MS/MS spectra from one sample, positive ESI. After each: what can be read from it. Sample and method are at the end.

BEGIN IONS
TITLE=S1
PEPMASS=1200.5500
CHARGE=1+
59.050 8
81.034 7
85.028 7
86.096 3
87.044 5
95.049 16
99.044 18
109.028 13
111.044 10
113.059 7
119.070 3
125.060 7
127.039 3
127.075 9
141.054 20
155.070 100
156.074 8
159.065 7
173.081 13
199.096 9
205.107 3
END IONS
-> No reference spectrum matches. No formula scored well. Fragments with one fitting formula: 173.081 C8H13O4+, 159.065 C7H11O4+, 155.070 C8H11O3+, 141.054 C7H9O3+, 127.075 C7H11O2+, 125.060 C7H9O2+, 113.059 C6H9O2+, 111.044 C6H7O2+, 109.028 C6H5O2+, 99.044 C5H7O2+, 95.049 C6H7O+, 87.044 C4H7O2+, 85.028 C4H5O2+, 81.034 C5H5O+, 59.050 C3H7O+. It comes off at 5.4 min.

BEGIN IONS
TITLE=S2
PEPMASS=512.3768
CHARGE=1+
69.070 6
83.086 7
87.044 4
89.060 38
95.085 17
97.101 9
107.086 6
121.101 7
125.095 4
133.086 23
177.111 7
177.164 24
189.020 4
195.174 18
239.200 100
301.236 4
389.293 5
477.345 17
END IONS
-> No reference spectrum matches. No formula scored well. Fragments with one fitting formula: 133.086 C6H13O3+, 121.101 C9H13+, 107.086 C8H11+, 97.101 C7H13+, 95.085 C7H11+, 89.060 C4H9O2+, 83.086 C6H11+, 69.070 C5H9+. Often a marker: 133.086 (polyethylene glycol unit), 89.060 (polyethylene glycol unit); isomers are possible. It comes off at 5.2 min.

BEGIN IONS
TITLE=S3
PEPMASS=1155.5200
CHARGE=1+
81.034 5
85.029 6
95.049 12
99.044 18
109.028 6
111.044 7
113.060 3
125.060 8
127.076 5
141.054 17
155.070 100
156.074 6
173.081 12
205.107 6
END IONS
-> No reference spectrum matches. No formula scored well. Fragments with one fitting formula: 173.081 C8H13O4+, 155.070 C8H11O3+, 141.054 C7H9O3+, 125.060 C7H9O2+, 111.044 C6H7O2+, 109.028 C6H5O2+, 99.044 C5H7O2+, 95.049 C6H7O+, 85.029 C4H5O2+, 81.034 C5H5O+. It comes off at 5.3 min.

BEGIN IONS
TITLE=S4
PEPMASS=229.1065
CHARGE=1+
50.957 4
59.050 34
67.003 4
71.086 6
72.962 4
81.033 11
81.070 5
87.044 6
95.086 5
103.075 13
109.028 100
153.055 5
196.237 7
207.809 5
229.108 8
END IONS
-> Likely 5-[2-(2-methoxyethoxy)ethoxymethyl]furan-2-carbaldehyde, COCCOCCOCc1ccc(C=O)o1 (C11H16O5, [M+H]+). Confidence 0.74. It comes off at 5.0 min.
Annotated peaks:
- m/z 59.050 C3H7O+
- m/z 67.003 H3O4+
- m/z 71.086 C5H11+
- m/z 81.033 C5H5O+
- m/z 81.070 C6H9+
- m/z 87.044 C4H7O2+
- m/z 95.086 C7H11+
- m/z 103.075 C5H11O2+
- m/z 109.028 C6H5O2+
- m/z 153.055 C8H9O3+
- m/z 229.108 C11H17O5+ (precursor)
Structure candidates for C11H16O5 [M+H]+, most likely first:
- 74% 5-[2-(2-methoxyethoxy)ethoxymethyl]furan-2-carbaldehyde, COCCOCCOCc1ccc(C=O)o1
- 26% not listed

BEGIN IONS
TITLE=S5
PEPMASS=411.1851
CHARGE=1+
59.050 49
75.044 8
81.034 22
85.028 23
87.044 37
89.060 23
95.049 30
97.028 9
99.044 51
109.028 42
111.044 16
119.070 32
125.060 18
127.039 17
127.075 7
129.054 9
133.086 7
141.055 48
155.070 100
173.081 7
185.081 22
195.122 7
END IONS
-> Tentative composition C17H31O11+. Confidence 0.79. It comes off at 5.3 min.
Annotated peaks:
- m/z 59.050 C3H7O+
- m/z 75.044 C3H7O2+
- m/z 81.034 C5H5O+
- m/z 85.028 C4H5O2+
- m/z 87.044 C4H7O2+
- m/z 89.060 C4H9O2+
- m/z 95.049 C6H7O+
- m/z 97.028 C5H5O2+
- m/z 99.044 C5H7O2+
- m/z 109.028 C6H5O2+
- m/z 111.044 C6H7O2+
- m/z 119.070 C5H11O3+
- m/z 125.060 C7H9O2+
- m/z 127.039 C6H7O3+
- m/z 127.075 C7H11O2+
- m/z 129.054 C6H9O3+
- m/z 133.086 C6H13O3+
- m/z 141.055 C7H9O3+
- m/z 155.070 C8H11O3+
- m/z 173.081 C8H13O4+
- m/z 185.081 C9H13O4+
- m/z 195.122 C8H19O5+

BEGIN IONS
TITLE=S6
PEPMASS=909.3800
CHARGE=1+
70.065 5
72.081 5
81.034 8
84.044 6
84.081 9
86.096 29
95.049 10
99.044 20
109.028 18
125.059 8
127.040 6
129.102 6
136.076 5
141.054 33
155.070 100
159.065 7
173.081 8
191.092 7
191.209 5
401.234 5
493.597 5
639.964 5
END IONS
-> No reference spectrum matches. No formula scored well. Fragments with one fitting formula: 159.065 C7H11O4+, 155.070 C8H11O3+, 141.054 C7H9O3+, 129.102 C6H13N2O+, 109.028 C6H5O2+, 99.044 C5H7O2+, 95.049 C6H7O+, 86.096 C5H12N+, 84.081 C5H10N+, 84.044 C4H6NO+, 81.034 C5H5O+, 70.065 C4H8N+. Often a marker: 86.096 (leucine or isoleucine immonium); isomers are possible. It comes off at 5.3 min.

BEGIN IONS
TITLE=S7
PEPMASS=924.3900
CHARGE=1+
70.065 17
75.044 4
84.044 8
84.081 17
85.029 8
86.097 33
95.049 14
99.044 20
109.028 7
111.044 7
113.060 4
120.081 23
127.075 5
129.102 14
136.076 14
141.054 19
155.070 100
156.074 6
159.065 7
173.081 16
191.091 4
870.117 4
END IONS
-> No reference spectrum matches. No formula scored well. Fragments with one fitting formula: 173.081 C8H13O4+, 159.065 C7H11O4+, 155.070 C8H11O3+, 141.054 C7H9O3+, 136.076 C8H10NO+, 129.102 C6H13N2O+, 120.081 C8H10N+, 111.044 C6H7O2+, 109.028 C6H5O2+, 99.044 C5H7O2+, 95.049 C6H7O+, 86.097 C5H12N+, 85.029 C4H5O2+, 84.081 C5H10N+, 84.044 C4H6NO+, 70.065 C4H8N+. Often a marker: 120.081 (phenylalanine immonium), 86.097 (leucine or isoleucine immonium), 84.081 (lysine or pipecolate immonium); isomers are possible. It comes off at 5.0 min.

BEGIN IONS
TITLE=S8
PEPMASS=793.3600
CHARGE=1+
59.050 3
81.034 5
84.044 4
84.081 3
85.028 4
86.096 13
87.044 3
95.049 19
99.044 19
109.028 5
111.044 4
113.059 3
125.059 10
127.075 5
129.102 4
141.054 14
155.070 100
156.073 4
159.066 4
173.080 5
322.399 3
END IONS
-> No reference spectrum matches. No formula scored well. Fragments with one fitting formula: 155.070 C8H11O3+, 141.054 C7H9O3+, 127.075 C7H11O2+, 125.059 C7H9O2+, 99.044 C5H7O2+, 95.049 C6H7O+, 86.096 C5H12N+, 81.034 C5H5O+. It comes off at 5.2 min.

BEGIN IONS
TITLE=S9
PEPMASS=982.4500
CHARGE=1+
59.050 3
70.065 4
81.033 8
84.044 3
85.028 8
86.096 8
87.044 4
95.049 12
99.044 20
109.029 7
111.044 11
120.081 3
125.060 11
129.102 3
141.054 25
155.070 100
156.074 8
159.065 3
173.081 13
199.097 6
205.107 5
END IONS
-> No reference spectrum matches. No formula scored well. Fragments with one fitting formula: 155.070 C8H11O3+, 141.054 C7H9O3+, 125.060 C7H9O2+, 111.044 C6H7O2+, 109.029 C6H5O2+, 99.044 C5H7O2+, 95.049 C6H7O+, 86.096 C5H12N+, 85.028 C4H5O2+, 81.033 C5H5O+. It comes off at 5.3 min.

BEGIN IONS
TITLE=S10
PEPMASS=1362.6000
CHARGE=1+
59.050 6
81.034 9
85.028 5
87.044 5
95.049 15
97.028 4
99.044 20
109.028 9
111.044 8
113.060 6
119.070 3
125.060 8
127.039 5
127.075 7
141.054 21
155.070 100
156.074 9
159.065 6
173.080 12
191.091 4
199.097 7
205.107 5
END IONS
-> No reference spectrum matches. No formula scored well. Fragments with one fitting formula: 159.065 C7H11O4+, 155.070 C8H11O3+, 141.054 C7H9O3+, 127.075 C7H11O2+, 125.060 C7H9O2+, 113.060 C6H9O2+, 111.044 C6H7O2+, 109.028 C6H5O2+, 99.044 C5H7O2+, 95.049 C6H7O+, 85.028 C4H5O2+, 81.034 C5H5O+, 59.050 C3H7O+. It comes off at 5.3 min.

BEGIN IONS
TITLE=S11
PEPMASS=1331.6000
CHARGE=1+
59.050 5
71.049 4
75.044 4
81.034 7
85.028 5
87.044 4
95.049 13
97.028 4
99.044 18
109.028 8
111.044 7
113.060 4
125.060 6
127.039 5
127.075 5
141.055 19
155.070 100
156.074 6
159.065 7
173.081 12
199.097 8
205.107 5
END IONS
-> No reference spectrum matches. No formula scored well. Fragments with one fitting formula: 173.081 C8H13O4+, 159.065 C7H11O4+, 155.070 C8H11O3+, 141.055 C7H9O3+, 127.075 C7H11O2+, 125.060 C7H9O2+, 111.044 C6H7O2+, 109.028 C6H5O2+, 99.044 C5H7O2+, 95.049 C6H7O+, 85.028 C4H5O2+, 81.034 C5H5O+, 59.050 C3H7O+. It comes off at 5.3 min.

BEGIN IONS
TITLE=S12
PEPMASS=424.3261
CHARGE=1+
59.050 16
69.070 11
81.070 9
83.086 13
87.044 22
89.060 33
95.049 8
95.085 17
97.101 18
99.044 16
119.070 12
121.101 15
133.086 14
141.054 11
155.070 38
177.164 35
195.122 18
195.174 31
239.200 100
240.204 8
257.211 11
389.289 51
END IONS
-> Likely formula C21H42O7 ([M+NH4]+, ion C21H46NO7+). A better scan would help confirm this. Confidence 0.77. It comes off at 5.1 min.
Annotated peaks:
- m/z 59.050 C3H7O+
- m/z 69.070 C5H9+
- m/z 81.070 C6H9+
- m/z 83.086 C6H11+
- m/z 87.044 C4H7O2+
- m/z 89.060 C4H9O2+
- m/z 95.049 C6H7O+
- m/z 95.085 C7H11+
- m/z 97.101 C7H13+
- m/z 99.044 C5H7O2+
- m/z 119.070 C5H11O3+
- m/z 121.101 C9H13+
- m/z 133.086 C6H13O3+
- m/z 141.054 C7H9O3+
- m/z 155.070 C8H11O3+
- m/z 177.164 C13H21+
- m/z 195.122 C8H19O5+
- m/z 195.174 C13H23O+
- m/z 389.289 C21H41O6+
Structure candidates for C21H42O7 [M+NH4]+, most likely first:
- 34% C=CCOCC(C)OCC(C)OCC(C)OCC(C)OCC(C)OCC(C)O
- 3% C=CCOC(C)COC(C)COC(C)COC(C)COC(C)COC(C)CO (in silico)
- 63% not listed

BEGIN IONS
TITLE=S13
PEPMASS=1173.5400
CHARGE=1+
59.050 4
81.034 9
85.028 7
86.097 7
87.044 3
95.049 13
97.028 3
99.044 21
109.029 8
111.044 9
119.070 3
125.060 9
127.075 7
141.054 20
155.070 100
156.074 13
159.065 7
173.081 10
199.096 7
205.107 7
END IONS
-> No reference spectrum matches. No formula scored well. Fragments with one fitting formula: 173.081 C8H13O4+, 159.065 C7H11O4+, 155.070 C8H11O3+, 141.054 C7H9O3+, 127.075 C7H11O2+, 125.060 C7H9O2+, 111.044 C6H7O2+, 109.029 C6H5O2+, 99.044 C5H7O2+, 95.049 C6H7O+, 86.097 C5H12N+, 85.028 C4H5O2+, 81.034 C5H5O+. It comes off at 5.3 min.

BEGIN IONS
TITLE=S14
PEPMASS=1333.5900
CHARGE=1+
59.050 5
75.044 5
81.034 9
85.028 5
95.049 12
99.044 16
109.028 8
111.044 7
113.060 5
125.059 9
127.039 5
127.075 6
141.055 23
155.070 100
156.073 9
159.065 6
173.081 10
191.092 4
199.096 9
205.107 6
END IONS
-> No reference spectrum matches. No formula scored well. Fragments with one fitting formula: 173.081 C8H13O4+, 159.065 C7H11O4+, 155.070 C8H11O3+, 141.055 C7H9O3+, 127.075 C7H11O2+, 127.039 C6H7O3+, 125.059 C7H9O2+, 113.060 C6H9O2+, 111.044 C6H7O2+, 109.028 C6H5O2+, 99.044 C5H7O2+, 95.049 C6H7O+, 81.034 C5H5O+, 59.050 C3H7O+. It comes off at 5.4 min.

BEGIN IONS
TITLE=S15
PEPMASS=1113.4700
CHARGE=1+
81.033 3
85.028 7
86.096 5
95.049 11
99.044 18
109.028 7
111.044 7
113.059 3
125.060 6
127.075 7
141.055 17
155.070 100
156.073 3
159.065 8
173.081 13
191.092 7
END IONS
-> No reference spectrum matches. No formula scored well. Fragments with one fitting formula: 159.065 C7H11O4+, 155.070 C8H11O3+, 141.055 C7H9O3+, 127.075 C7H11O2+, 125.060 C7H9O2+, 111.044 C6H7O2+, 109.028 C6H5O2+, 99.044 C5H7O2+, 95.049 C6H7O+, 86.096 C5H12N+, 85.028 C4H5O2+. It comes off at 5.2 min.

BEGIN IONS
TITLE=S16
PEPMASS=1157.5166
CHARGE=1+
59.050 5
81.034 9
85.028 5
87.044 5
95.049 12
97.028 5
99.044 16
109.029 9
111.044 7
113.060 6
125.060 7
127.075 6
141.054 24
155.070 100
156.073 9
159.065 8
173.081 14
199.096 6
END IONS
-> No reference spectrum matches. No formula scored well. Fragments with one fitting formula: 173.081 C8H13O4+, 159.065 C7H11O4+, 155.070 C8H11O3+, 141.054 C7H9O3+, 127.075 C7H11O2+, 125.060 C7H9O2+, 113.060 C6H9O2+, 111.044 C6H7O2+, 109.029 C6H5O2+, 99.044 C5H7O2+, 97.028 C5H5O2+, 95.049 C6H7O+, 87.044 C4H7O2+, 81.034 C5H5O+, 59.050 C3H7O+. It comes off at 5.2 min.

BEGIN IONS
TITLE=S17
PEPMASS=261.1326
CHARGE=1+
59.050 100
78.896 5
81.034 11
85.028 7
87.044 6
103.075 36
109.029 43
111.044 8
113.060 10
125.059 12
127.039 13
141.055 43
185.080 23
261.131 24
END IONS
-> Tentative composition C12H21O6+. Confidence 0.72. It comes off at 5.3 min.
Annotated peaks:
- m/z 59.050 C3H7O+
- m/z 81.034 C5H5O+
- m/z 85.028 C4H5O2+
- m/z 87.044 C4H7O2+
- m/z 103.075 C5H11O2+
- m/z 109.029 C6H5O2+
- m/z 111.044 C6H7O2+
- m/z 113.060 C6H9O2+
- m/z 125.059 C7H9O2+
- m/z 127.039 C6H7O3+
- m/z 141.055 C7H9O3+
- m/z 185.080 C9H13O4+
- m/z 261.131 C12H21O6+ (precursor)

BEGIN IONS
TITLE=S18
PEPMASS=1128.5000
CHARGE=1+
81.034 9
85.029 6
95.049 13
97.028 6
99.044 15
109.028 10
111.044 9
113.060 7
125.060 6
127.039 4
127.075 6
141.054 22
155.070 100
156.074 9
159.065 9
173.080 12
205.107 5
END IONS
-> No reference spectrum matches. No formula scored well. Fragments with one fitting formula: 159.065 C7H11O4+, 155.070 C8H11O3+, 141.054 C7H9O3+, 127.075 C7H11O2+, 125.060 C7H9O2+, 113.060 C6H9O2+, 111.044 C6H7O2+, 109.028 C6H5O2+, 99.044 C5H7O2+, 97.028 C5H5O2+, 95.049 C6H7O+, 85.029 C4H5O2+, 81.034 C5H5O+. It comes off at 5.3 min.

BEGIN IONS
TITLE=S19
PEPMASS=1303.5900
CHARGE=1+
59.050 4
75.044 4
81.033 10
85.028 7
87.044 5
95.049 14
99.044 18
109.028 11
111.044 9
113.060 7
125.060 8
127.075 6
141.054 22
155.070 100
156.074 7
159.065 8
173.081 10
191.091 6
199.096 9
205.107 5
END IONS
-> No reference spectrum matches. No formula scored well. Fragments with one fitting formula: 159.065 C7H11O4+, 155.070 C8H11O3+, 141.054 C7H9O3+, 127.075 C7H11O2+, 125.060 C7H9O2+, 113.060 C6H9O2+, 111.044 C6H7O2+, 109.028 C6H5O2+, 99.044 C5H7O2+, 95.049 C6H7O+, 87.044 C4H7O2+, 85.028 C4H5O2+, 81.033 C5H5O+. It comes off at 5.3 min.

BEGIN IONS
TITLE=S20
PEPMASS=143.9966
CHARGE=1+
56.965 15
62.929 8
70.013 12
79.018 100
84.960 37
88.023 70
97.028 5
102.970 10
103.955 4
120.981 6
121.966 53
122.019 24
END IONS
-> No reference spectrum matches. No formula scored well. Fragments with one fitting formula: 97.028 C5H5O2+, 79.018 C5H3O+. It comes off at 4.9 min.

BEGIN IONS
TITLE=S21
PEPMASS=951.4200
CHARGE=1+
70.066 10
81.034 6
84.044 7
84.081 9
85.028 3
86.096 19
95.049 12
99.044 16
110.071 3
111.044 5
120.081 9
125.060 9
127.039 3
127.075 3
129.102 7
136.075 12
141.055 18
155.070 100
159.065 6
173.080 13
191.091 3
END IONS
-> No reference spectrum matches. No formula scored well. Fragments with one fitting formula: 159.065 C7H11O4+, 155.070 C8H11O3+, 141.055 C7H9O3+, 136.075 C8H10NO+, 129.102 C6H13N2O+, 125.060 C7H9O2+, 120.081 C8H10N+, 111.044 C6H7O2+, 99.044 C5H7O2+, 95.049 C6H7O+, 86.096 C5H12N+, 84.081 C5H10N+, 84.044 C4H6NO+, 81.034 C5H5O+, 70.066 C4H8N+. Often a marker: 86.096 (leucine or isoleucine immonium); isomers are possible. It comes off at 4.9 min.

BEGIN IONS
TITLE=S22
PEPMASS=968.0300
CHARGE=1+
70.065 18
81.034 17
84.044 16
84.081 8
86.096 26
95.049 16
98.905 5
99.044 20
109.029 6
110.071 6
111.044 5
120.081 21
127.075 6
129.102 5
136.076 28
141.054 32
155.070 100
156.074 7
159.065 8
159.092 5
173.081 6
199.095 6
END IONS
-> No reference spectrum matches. No formula scored well. Fragments with one fitting formula: 173.081 C8H13O4+, 155.070 C8H11O3+, 141.054 C7H9O3+, 129.102 C6H13N2O+, 127.075 C7H11O2+, 120.081 C8H10N+, 111.044 C6H7O2+, 110.071 C5H8N3+, 109.029 C6H5O2+, 99.044 C5H7O2+, 95.049 C6H7O+, 86.096 C5H12N+, 84.081 C5H10N+, 84.044 C4H6NO+, 81.034 C5H5O+, 70.065 C4H8N+. Often a marker: 120.081 (phenylalanine immonium), 86.096 (leucine or isoleucine immonium), 84.044 (glutamate or glutamine fragment); isomers are possible. It comes off at 4.8 min.

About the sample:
Source: Homo sapiens
Acquired on: Q Exactive
Time: 16:00 h
Material: saliva
Extract: 80% methanol
Project: SEED - Saliva Dataset
Keywords: saliva, human, SEED
